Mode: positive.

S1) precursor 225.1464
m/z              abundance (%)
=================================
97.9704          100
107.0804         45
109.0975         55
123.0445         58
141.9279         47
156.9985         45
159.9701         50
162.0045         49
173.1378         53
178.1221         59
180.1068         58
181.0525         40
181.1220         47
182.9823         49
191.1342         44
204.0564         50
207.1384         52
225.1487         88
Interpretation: No annotation. RT 2.5 min.

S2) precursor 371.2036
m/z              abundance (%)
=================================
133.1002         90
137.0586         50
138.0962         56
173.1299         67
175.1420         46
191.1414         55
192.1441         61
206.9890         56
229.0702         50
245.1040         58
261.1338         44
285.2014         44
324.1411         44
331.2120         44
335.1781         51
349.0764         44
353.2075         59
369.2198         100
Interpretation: Tentative composition C19H31O7+. This scan alone may not settle the call. Much of the strong signal is not assigned to this ion. RT 3.0 min.

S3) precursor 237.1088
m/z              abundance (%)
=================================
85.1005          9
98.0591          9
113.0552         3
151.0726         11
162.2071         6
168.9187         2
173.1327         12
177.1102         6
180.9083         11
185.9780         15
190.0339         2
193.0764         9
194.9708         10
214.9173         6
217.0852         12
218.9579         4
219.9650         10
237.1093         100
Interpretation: Tentative composition C11H18NaO4+. This ion alone may not settle the call. RT 3.6 min.

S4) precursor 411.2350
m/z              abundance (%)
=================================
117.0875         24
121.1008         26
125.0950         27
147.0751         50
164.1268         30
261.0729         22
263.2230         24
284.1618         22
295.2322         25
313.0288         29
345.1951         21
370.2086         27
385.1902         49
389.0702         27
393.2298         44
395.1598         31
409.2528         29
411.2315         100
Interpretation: By mass alone: 164.1268 C7H18NO3+, 147.0751 C5H11N2O3+. RT 4.6 min.

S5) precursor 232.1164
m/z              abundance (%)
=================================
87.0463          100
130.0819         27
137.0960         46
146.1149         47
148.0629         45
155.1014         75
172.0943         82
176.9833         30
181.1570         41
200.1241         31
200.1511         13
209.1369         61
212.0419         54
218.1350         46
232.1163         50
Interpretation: Tentative composition C10H18NO5+. This spectrum alone may not be enough to confirm it. Much of the strong signal is not assigned to this ion. RT 4.7 min.

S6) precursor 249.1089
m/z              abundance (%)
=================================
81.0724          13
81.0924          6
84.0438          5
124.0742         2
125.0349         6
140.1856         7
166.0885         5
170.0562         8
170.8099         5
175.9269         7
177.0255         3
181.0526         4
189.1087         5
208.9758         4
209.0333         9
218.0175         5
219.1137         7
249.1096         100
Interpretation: Tentative composition C12H18NaO4+. This ion alone may not settle the call. RT 5.3 min.

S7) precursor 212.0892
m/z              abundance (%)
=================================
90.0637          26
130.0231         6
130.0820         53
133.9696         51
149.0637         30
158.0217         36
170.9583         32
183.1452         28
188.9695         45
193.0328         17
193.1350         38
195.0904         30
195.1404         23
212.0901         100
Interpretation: Tentative composition C8H15NNaO4+. This ion alone may not settle the call. Much of the strong signal is not assigned to this ion. RT 5.9 min.

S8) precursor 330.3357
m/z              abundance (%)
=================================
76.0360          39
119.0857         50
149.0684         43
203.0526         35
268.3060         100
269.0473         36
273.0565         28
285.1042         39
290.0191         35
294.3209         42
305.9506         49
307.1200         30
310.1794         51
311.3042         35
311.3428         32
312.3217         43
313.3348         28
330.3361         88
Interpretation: Tentative composition C20H44NO2+. This scan alone may not settle the call. Much of the strong signal is not assigned to this ion. RT 6.3 min.

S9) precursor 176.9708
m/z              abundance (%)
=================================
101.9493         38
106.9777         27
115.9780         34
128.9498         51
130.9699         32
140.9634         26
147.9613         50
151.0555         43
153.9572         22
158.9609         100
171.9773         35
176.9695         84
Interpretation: Tentatively Medronic acid, O=P(O)(O)CP(=O)(O)O (CH6O6P2, [M+H]+). RT 6.3 min.

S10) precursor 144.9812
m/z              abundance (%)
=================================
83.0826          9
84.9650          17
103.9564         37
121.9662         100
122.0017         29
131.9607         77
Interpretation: Reads as inorganic or metal-containing ion. RT 6.4 min.

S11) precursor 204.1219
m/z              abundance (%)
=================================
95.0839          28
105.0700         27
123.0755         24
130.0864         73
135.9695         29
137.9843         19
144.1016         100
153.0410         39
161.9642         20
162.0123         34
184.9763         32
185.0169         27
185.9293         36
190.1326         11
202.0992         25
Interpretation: Tentative composition C9H18NO4+. This spectrum alone may not be enough to confirm it. RT 6.6 min.

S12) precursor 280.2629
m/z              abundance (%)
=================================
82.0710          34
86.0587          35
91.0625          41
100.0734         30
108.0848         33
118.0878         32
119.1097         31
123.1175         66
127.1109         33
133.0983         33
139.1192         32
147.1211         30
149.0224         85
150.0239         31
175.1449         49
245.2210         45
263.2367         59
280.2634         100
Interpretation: Tentative composition C18H34NO+. Much of the strong signal is not assigned to this ion. RT 7.0 min.

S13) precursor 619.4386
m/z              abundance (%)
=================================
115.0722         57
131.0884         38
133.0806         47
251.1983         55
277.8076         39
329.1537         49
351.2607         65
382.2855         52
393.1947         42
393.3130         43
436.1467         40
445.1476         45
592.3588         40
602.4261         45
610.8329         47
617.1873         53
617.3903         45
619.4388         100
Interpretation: Tentative composition C31H64NaO10+. This ion alone may not settle the call. Much of the strong signal is not assigned to this ion. RT 7.0 min.

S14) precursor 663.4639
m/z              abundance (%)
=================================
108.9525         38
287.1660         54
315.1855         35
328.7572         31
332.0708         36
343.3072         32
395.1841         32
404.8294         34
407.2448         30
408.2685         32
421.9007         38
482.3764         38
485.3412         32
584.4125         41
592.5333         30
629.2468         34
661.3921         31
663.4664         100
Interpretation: Tentative composition C33H68NaO11+. This ion alone may not settle the call. Much of the strong signal is not assigned to this ion. RT 7.1 min.

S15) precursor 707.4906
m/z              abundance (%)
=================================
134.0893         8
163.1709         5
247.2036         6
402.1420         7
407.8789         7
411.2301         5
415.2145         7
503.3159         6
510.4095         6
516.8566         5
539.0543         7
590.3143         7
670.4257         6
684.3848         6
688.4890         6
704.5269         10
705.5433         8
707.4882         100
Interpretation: Tentative composition C35H72NaO12+. This ion alone may not settle the call. RT 7.1 min.

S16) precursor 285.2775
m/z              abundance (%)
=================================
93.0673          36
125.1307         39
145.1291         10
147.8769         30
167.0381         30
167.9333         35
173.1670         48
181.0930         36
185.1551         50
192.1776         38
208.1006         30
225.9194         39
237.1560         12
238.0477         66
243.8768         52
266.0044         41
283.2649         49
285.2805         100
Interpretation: Tentative composition C18H37O2+. This scan alone may not settle the call. RT 7.2 min.

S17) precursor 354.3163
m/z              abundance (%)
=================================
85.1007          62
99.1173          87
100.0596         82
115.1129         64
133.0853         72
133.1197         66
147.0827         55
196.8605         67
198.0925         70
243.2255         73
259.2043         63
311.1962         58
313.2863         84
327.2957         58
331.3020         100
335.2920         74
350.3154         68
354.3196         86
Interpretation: By mass alone: 115.1129 C7H15O+, 99.1173 C7H15+, 85.1007 C6H13+. RT 7.4 min.

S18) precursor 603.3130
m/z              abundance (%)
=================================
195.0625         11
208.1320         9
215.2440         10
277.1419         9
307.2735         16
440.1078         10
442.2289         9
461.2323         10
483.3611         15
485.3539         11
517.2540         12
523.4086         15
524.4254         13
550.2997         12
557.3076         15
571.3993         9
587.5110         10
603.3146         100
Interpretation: Precursor loses CH2O2 to 557.3076. RT 7.5 min.

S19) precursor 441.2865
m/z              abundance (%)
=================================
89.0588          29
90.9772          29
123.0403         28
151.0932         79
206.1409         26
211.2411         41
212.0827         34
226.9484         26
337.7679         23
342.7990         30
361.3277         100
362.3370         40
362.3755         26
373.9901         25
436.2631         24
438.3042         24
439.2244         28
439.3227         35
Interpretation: Precursor loses SO3 to 361.3277. By mass alone: 89.0588 C4H9O2+. RT 7.8 min.

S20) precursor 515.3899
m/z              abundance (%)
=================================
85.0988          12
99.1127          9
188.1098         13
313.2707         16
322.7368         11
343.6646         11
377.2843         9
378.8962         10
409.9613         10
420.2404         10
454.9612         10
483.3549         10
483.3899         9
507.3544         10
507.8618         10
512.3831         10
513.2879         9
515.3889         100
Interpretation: Tentative composition C27H56NaO7+. This ion alone may not settle the call. RT 8.0 min.

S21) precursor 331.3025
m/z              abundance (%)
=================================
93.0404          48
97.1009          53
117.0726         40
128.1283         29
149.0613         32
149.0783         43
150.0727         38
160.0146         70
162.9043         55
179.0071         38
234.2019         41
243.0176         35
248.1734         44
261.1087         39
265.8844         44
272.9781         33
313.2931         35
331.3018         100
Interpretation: Precursor loses H2O to 313.2931. By mass alone: 97.1009 C7H13+. RT 8.2 min.

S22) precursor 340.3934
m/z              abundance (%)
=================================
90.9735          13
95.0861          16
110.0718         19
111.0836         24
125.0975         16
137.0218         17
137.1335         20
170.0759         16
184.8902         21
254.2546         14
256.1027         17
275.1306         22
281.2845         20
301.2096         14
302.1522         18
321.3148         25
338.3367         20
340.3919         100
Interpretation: By mass alone: 137.1335 C10H17+, 95.0861 C7H11+. RT 8.8 min.

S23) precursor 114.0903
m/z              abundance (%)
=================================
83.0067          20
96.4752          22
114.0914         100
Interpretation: Tentative composition C6H12NO+. This scan alone may not settle the call. RT 9.1 min.

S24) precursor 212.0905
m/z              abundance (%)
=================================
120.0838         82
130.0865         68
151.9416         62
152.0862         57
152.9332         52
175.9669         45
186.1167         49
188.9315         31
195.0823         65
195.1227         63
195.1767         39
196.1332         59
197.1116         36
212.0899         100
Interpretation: Tentative composition C8H15NNaO4+. This ion alone may not settle the call. Much of the strong signal is not assigned to this ion. RT 9.6 min.

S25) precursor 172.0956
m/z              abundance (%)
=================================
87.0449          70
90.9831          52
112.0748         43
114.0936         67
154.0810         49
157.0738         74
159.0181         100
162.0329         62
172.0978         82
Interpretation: Tentative composition C8H14NO3+. This scan alone may not settle the call. RT 9.6 min.

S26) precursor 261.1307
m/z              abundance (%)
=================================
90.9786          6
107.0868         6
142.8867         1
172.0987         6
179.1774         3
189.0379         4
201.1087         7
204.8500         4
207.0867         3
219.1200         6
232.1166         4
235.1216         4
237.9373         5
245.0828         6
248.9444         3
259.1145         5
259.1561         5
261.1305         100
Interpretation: Precursor loses C2H2O to 219.1200, C2H4O2 to 201.1087. By mass alone: 107.0868 C8H11+. RT 9.8 min.

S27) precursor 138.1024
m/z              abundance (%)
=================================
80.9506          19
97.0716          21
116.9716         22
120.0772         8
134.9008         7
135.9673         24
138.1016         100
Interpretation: Tentative composition C7H12N3+. This scan alone may not settle the call. RT 9.8 min.

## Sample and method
Sample origin: Homo sapiens
MS platform: maXis
Study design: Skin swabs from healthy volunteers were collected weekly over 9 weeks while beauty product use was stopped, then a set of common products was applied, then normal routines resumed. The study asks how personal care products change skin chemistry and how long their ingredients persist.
Sample: method: C18 positive ESI, maXis Q-TOF; material: skin swab, Foot; time: week 0; treatment: personal products before study; clinical group: healthy
Data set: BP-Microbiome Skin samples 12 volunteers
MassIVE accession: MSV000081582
